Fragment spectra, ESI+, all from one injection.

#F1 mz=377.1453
377.147 ... 100 precursor
368.189 ... 4
244.093 ... 9
243.089 ... 52
229.156 ... 10
216.080 ... 6 C16H10N+
200.083 ... 6 C13H12O2+•
198.067 ... 9 C11H8N3O+
172.088 ... 17 C12H12O+•
159.093 ... 9 C10H11N2+
131.082 ... 5 C5H11N2O2+
120.081 ... 10
86.097 ... 4 C5H12N+
70.064 ... 18 C4H8N+
Result: Likely Riboflavin, Cc1cc2nc3c(=O)[nH]c(=O)nc-3n(CC(O)C(O)C(O)CO)c2cc1C (C17H20N4O6, [M+H]+). Likely class: Pteridines and derivatives. Observed at 4.1 min.
Chance of each structure for C17H20N4O6 [M+H]+: 0.80 Riboflavin, Cc1cc2nc3c(=O)[nH]c(=O)nc-3n(CC(O)C(O)C(O)CO)c2cc1C; 0.03 Cc1cc2nc3[nH]c(=O)n(CC(O)C(O)C(O)CO)c(=O)c3nc2cc1C; 0.03 Cc1cccc2c1nc1c(=O)n(C)c(=O)nc-1n2CC(O)C(O)C(O)CO; 0.14 other

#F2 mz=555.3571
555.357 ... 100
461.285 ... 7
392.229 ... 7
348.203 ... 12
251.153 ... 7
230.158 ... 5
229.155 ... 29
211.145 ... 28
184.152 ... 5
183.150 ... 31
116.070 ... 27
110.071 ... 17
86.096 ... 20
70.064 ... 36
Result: Small ions: 116.070 C5H10NO2+, 110.071 C5H8N3+, 86.096 C5H12N+. Commonly read as 110.071 (histidine immonium), 86.096 (leucine or isoleucine immonium), though other structures fit. No confident formula. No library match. Observed at 7.4 min.

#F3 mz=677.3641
677.367 ... 78 precursor
376.224 ... 25 C20H30N3O4+
284.141 ... 23
245.130 ... 11
217.135 ... 18
213.124 ... 14 C10H17N2O3+
211.146 ... 39
184.153 ... 11
183.151 ... 100
155.083 ... 67 C7H11N2O2+
127.087 ... 38 C6H11N2O+
120.081 ... 18
86.096 ... 18 C5H12N+
70.064 ... 61 C4H8N+
Result: Ion C36H49N6O7+, likely [M+H]+ of C36H48N6O7; structure open. Likely class: Polypeptides. Observed at 6.7 min.
Chance of each structure for C36H48N6O7 [M+H]+: 0.11 CC(C)CC(NC(=O)C1CCCN1C(=O)C(Cc1ccccc1)NC(=O)C1CCCN1C(=O)CN)C(=O)NC(Cc1ccccc1)C(=O)O (in silico); 0.05 CCC(C)C(NC(=O)C1CCCN1C(=O)C(Cc1ccccc1)NC(=O)C1CCCN1C(=O)CN)C(=O)NC(Cc1ccccc1)C(=O)O (in silico); 0.84 other

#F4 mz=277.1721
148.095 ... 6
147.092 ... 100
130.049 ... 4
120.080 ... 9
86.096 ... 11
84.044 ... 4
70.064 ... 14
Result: Small ions: 147.092 C9H11N2+, 86.096 C5H12N+. No confident formula. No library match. Observed at 1.7 min.

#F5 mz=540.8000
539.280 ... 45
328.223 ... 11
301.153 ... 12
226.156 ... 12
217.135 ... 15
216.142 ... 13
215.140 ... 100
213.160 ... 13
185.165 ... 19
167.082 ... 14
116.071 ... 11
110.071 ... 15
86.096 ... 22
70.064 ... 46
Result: Small ions: 116.071 C5H10NO2+, 110.071 C5H8N3+, 86.096 C5H12N+. Commonly read as 86.096 (leucine or isoleucine immonium), though other structures fit. No confident formula. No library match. Observed at 5.6 min.

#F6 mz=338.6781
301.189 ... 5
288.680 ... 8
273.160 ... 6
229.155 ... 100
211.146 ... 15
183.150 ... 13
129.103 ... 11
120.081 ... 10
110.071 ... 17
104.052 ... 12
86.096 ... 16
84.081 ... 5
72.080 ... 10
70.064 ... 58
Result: Small ions: 129.103 C6H13N2O+, 110.071 C5H8N3+, 86.096 C5H12N+, 72.080 C4H10N+. Commonly read as 110.071 (histidine immonium), 86.096 (leucine or isoleucine immonium), though other structures fit. No confident formula. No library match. Observed at 3.9 min.

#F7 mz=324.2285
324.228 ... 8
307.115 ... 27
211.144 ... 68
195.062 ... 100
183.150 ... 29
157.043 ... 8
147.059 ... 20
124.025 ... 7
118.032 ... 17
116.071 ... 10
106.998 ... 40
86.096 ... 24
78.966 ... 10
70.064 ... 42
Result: Tentative composition C17H30N3O3+. Observed at 4.8 min.

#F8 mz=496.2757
496.275 ... 36 precursor
478.266 ... 14 C23H36N5O6+ (loss of H2O)
380.200 ... 13
379.198 ... 57 C18H27N4O5+
352.205 ... 17
351.203 ... 96 C17H27N4O4+
328.223 ... 8 C16H30N3O4+
266.115 ... 22 C12H16N3O4+
211.144 ... 9 C11H19N2O2+
183.149 ... 60
183.077 ... 11 C8H11N2O3+
169.061 ... 8 C7H9N2O3+
86.096 ... 13 C5H12N+
70.064 ... 100
Result: Ion C23H38N5O7+, likely [M+H]+ of C23H37N5O7; structure open. Likely class: Polypeptides. Observed at 4.8 min.
Chance of each structure for C23H37N5O7 [M+H]+: 0.08 CCC(C)C(NC(=O)C1CCCN1C(=O)CNC(=O)C1CCC(=O)N1)C(=O)NC(C(=O)O)C(C)C (in silico); 0.06 CC(C)CC(NC(=O)C1CCCN1C(=O)CNC(=O)C1CCC(=O)N1)C(=O)NC(C(=O)O)C(C)C (in silico); 0.86 other

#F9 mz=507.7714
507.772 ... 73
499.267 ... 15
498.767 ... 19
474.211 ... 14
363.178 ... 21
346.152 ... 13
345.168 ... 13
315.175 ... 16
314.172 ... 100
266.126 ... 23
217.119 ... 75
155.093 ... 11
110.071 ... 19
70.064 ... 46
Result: Small ions: 110.071 C5H8N3+. Commonly read as 110.071 (histidine immonium), though other structures fit. No confident formula. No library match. Observed at 3.0 min.

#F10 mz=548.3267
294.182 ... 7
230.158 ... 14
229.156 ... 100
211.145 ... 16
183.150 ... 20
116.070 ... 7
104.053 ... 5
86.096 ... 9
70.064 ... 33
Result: Small ions: 116.070 C5H10NO2+, 86.096 C5H12N+. No confident formula. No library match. Observed at 7.5 min.

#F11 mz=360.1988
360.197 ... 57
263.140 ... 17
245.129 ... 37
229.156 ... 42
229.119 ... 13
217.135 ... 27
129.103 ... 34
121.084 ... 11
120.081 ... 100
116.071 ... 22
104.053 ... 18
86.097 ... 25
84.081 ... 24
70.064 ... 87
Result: Small ions: 129.103 C6H13N2O+, 116.071 C5H10NO2+, 86.097 C5H12N+, 84.081 C5H10N+, 70.064 C4H8N+. Commonly read as 86.097 (leucine or isoleucine immonium), 84.081 (lysine or pipecolate immonium), 70.064 (proline immonium), though other structures fit. No confident formula. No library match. Observed at 3.9 min.

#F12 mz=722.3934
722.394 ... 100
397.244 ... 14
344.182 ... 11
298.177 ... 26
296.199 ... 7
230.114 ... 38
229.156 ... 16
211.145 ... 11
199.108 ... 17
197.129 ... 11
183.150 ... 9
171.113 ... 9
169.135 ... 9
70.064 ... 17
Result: Small ions: 169.135 C9H17N2O+. No confident formula. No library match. Observed at 7.1 min.

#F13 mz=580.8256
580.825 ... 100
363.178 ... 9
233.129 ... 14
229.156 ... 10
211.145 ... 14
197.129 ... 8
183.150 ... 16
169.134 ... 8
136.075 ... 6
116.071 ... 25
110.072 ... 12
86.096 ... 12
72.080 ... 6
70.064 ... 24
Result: Small ions: 169.134 C9H17N2O+, 116.071 C5H10NO2+, 86.096 C5H12N+. Commonly read as 86.096 (leucine or isoleucine immonium), though other structures fit. No confident formula. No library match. Observed at 5.6 min.

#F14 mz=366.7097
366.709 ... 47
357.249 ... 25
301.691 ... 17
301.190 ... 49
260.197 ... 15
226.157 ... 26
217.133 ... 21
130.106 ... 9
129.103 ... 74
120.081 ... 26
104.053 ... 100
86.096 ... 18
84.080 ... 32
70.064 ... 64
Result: Small ions: 129.103 C6H13N2O+, 86.096 C5H12N+, 84.080 C5H10N+. Commonly read as 86.096 (leucine or isoleucine immonium), 84.080 (lysine or pipecolate immonium), though other structures fit. No confident formula. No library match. Observed at 5.2 min.

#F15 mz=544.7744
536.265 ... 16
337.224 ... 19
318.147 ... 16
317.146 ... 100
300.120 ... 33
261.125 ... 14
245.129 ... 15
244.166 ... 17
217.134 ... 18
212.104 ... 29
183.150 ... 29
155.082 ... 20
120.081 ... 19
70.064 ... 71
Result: No confident formula. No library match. Observed at 5.6 min.

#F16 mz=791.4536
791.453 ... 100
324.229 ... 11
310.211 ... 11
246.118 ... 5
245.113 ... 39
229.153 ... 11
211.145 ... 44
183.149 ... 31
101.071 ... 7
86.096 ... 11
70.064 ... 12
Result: Small ions: 101.071 C4H9N2O+, 86.096 C5H12N+. Commonly read as 86.096 (leucine or isoleucine immonium), though other structures fit. No confident formula. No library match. Observed at 8.5 min.

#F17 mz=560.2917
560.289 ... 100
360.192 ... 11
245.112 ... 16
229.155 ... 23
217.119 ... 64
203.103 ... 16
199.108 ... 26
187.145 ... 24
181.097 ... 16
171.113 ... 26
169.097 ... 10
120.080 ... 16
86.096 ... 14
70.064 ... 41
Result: Small ions: 169.097 C8H13N2O2+, 86.096 C5H12N+, 70.064 C4H8N+. Commonly read as 86.096 (leucine or isoleucine immonium), 70.064 (proline immonium), though other structures fit. No confident formula. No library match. Observed at 2.1 min.

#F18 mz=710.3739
710.372 ... 100 precursor
708.426 ... 4
491.234 ... 8
473.223 ... 5
438.201 ... 14 C16H32N5O7S+
307.180 ... 19
244.093 ... 4
220.148 ... 26 C9H22N3OS+
191.084 ... 4 C7H15N2O2S+
131.082 ... 6 C5H11N2O2+
104.053 ... 12 C4H10NS+
89.107 ... 8 C4H13N2+
86.059 ... 9 C4H8NO+
72.080 ... 9
Result: Ion C29H56N7O11S+, likely [M+H]+ of C29H55N7O11S; structure open. Observed at 4.4 min.

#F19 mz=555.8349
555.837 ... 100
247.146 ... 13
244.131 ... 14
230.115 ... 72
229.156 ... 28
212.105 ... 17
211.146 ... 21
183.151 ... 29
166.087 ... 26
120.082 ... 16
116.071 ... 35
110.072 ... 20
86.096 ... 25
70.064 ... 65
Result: Small ions: 116.071 C5H10NO2+, 86.096 C5H12N+, 70.064 C4H8N+. Commonly read as 86.096 (leucine or isoleucine immonium), 70.064 (proline immonium), though other structures fit. No confident formula. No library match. Observed at 6.5 min.

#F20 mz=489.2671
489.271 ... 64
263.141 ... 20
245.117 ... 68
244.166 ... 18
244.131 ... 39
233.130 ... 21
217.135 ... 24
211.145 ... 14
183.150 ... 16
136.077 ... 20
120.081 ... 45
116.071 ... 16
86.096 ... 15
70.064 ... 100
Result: Small ions: 116.071 C5H10NO2+, 86.096 C5H12N+, 70.064 C4H8N+. Commonly read as 86.096 (leucine or isoleucine immonium), 70.064 (proline immonium), though other structures fit. No confident formula. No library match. Observed at 3.3 min.

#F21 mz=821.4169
821.417 ... 100 precursor
818.991 ... 18
818.495 ... 10
429.214 ... 17
365.218 ... 11
337.224 ... 28
252.133 ... 14
245.117 ... 12 C15H17O3+
229.155 ... 15
211.144 ... 18 C11H19N2O2+
185.092 ... 13 C8H13N2O3+
183.150 ... 25
155.082 ... 11 C7H11N2O2+
70.064 ... 17
Result: Tentative composition C41H57N8O10+. Observed at 7.5 min.

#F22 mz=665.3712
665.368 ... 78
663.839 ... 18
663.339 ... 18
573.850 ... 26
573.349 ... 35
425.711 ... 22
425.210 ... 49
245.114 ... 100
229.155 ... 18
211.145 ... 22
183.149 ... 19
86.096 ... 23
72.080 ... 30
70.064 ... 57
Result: Small ions: 86.096 C5H12N+. Commonly read as 86.096 (leucine or isoleucine immonium), though other structures fit. No confident formula. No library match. Observed at 7.5 min.

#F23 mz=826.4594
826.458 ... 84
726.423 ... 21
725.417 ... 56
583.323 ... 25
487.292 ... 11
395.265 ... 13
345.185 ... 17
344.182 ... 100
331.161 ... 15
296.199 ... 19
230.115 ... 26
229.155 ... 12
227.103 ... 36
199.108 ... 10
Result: No confident formula. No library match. Observed at 7.2 min.

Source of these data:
Species: Burkholderia
Instrument: impact
Time: 48 h
Strain: Burkholderia thailandensis E264
Medium: LB
Extract: solid-phase extraction
Study: Burkholderia trimethoprim LB
